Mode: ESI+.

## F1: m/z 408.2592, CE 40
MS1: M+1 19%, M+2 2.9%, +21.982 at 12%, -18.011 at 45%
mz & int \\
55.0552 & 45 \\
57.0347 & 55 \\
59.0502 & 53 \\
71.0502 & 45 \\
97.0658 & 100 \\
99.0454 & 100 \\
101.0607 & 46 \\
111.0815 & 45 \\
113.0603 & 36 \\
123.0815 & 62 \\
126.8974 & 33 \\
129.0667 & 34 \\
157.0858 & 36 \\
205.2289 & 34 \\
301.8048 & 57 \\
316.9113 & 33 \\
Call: Best ion formula, uncertain: C19H38NO8+. Estimated probability 0.51. Elutes at 0.6 min.

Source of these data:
Organism or sample type: Homo sapiens; Rickettsia parkeri
Acquired on: Thermo Q Exactive HF hybrid Orbitrap
Treatment: Rickettsia parkeri infection
Strain: A549
Time: 4 days
Material: A549 cells
Dataset: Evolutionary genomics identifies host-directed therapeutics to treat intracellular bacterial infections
